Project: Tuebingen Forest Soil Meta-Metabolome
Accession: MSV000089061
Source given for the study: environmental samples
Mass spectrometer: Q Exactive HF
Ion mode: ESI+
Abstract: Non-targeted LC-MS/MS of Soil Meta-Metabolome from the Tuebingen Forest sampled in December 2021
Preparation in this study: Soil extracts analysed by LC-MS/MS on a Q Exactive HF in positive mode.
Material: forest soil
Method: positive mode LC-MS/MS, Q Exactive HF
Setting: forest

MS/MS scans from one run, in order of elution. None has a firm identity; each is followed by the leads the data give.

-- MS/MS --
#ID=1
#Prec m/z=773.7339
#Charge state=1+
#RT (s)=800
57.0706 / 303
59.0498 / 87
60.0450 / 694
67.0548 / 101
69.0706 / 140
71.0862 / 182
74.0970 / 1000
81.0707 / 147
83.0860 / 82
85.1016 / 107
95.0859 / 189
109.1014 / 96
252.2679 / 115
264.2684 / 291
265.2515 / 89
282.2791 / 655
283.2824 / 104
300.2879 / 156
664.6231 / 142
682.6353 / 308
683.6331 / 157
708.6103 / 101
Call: By mass alone: 109.1014 C8H13+, 95.0859 C7H11+, 85.1016 C6H13+, 83.0860 C6H11+, 74.0970 C4H12N+, 67.0548 C5H7+. Formula: undetermined. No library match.

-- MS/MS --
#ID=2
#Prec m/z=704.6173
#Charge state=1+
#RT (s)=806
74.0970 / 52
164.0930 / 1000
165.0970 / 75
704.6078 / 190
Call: Composition C42H83NNaO5+; not identified further. Another ion of the same compound would help confirm this.

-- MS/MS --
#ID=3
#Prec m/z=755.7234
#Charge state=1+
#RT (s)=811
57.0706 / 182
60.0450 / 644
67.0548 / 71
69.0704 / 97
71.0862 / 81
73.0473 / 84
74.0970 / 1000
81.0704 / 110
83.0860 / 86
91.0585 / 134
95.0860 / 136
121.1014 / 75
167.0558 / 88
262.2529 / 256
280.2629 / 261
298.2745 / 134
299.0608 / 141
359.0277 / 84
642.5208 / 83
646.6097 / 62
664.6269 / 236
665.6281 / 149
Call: By mass alone: 95.0860 C7H11+, 83.0860 C6H11+, 81.0704 C6H9+, 74.0970 C4H12N+, 69.0704 C5H9+, 67.0548 C5H7+. Formula: undetermined. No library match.

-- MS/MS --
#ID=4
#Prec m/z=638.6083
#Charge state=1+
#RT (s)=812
55.0549 / 47 = C4H7+
57.0706 / 221 = C4H9+
59.0498 / 46 = C3H7O+
60.0451 / 63
67.0548 / 34
69.0705 / 79 = C5H9+
71.0861 / 147 = C5H11+
74.0971 / 388
83.0861 / 66 = C6H11+
85.1016 / 67 = C6H13+
95.0860 / 85 = C7H11+
97.1015 / 59 = C7H13+
109.1016 / 35
112.0757 / 37
282.2790 / 85 = C18H36NO+
283.2630 / 1000 = C18H35O2+
284.2662 / 207
310.3105 / 45 = C20H40NO+
311.2944 / 712 = C20H39O2+
312.2978 / 162
313.3001 / 33
638.6049 / 69 = precursor
Call: Best ion formula, uncertain: C40H80NO4+. (p = 0.88)

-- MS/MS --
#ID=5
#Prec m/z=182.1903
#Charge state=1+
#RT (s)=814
55.0550 / 70 = C4H7+
62.9822 / 11
73.0290 / 16
74.9380 / 11
83.0861 / 198 = C6H11+
84.0894 / 11
100.1124 / 230 = C6H14N+
101.1157 / 15
113.0709 / 20
113.9637 / 14
114.9562 / 57
115.9646 / 47
116.0707 / 18
116.9721 / 89
117.9799 / 101
128.1437 / 21 = C8H18N+
132.9670 / 31
133.9748 / 11
139.9877 / 18
153.0786 / 11
161.9688 / 19
182.1903 / 1000 = precursor
Call: Best ion formula, uncertain: C12H24N+. The call may need more than this one scan. (p = 0.73)

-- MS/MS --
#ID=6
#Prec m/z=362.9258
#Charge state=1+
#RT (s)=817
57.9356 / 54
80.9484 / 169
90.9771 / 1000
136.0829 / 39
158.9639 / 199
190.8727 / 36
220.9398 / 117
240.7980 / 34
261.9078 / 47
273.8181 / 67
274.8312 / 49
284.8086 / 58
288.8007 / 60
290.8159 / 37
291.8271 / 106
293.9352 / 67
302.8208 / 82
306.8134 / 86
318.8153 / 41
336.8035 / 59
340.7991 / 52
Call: Likely inorganic or metal-containing ion. (p = 0.65)

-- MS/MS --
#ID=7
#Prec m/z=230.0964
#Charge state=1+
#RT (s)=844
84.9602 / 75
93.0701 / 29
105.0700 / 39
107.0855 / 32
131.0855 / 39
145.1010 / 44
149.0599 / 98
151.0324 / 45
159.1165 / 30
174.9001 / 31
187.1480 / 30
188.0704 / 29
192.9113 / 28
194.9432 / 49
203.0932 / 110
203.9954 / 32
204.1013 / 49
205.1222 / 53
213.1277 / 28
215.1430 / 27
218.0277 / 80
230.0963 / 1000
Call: By mass alone: 107.0855 C8H11+, 105.0700 C8H9+, 93.0701 C7H9+. Formula: undetermined. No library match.

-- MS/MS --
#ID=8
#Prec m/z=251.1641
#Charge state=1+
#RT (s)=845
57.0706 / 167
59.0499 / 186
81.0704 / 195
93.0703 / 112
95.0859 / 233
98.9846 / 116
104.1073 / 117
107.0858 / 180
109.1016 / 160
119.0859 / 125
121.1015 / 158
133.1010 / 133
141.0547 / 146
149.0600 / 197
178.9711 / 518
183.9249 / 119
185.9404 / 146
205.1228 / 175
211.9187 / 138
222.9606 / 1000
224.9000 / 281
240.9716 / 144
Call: Composition C15H23O3+; not identified further. Some main peaks are unassigned, so the spectrum may be mixed.

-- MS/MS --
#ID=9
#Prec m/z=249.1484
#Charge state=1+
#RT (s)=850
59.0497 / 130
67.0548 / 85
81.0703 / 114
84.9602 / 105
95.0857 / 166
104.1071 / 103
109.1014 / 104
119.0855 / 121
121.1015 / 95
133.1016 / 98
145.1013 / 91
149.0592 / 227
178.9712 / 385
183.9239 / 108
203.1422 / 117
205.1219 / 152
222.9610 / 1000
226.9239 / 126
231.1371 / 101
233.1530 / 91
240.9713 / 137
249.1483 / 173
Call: Ion C15H21O3+, likely [M+H]+ of C15H20O3; structure open. Some main peaks are unassigned, so the spectrum may be mixed.

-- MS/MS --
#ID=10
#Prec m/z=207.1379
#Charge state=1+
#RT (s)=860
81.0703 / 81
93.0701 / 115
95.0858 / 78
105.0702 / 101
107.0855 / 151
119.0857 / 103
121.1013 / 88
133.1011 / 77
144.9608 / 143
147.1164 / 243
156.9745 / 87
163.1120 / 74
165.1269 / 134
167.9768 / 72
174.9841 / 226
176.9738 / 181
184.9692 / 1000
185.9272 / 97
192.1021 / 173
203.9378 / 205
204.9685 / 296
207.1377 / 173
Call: Best ion formula, uncertain: C13H19O2+. Some main peaks are unassigned, so the spectrum may be mixed.

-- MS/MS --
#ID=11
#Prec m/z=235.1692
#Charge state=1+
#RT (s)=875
57.0706 / 544 = C4H9+
67.0547 / 160 = C5H7+
69.0704 / 223 = C5H9+
81.0704 / 254 = C6H9+
93.0700 / 146 = C7H9+
95.0860 / 276 = C7H11+
105.0704 / 150 = C8H9+
107.0858 / 182 = C8H11+
109.1013 / 150 = C8H13+
119.0855 / 181 = C9H11+
121.1014 / 243
123.1167 / 110 = C9H15+
133.1011 / 178
135.0806 / 126 = C9H11O+
135.1167 / 183 = C10H15+
147.1167 / 145
175.1116 / 121 = C12H15O+
175.1478 / 212 = C13H19+
179.1072 / 338 = C11H15O2+
217.1587 / 138 = C15H21O+
221.1954 / 196
235.1695 / 1000 = precursor
Call: Ion C15H23O2+, likely [M+H]+ of C15H22O2; structure open. (p = 0.73).
Structure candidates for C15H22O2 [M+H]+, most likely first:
- Polygodial, CC1(C)CCCC2(C)C(C=O)C(C=O)=CCC12: 0.12
- something else: 0.88
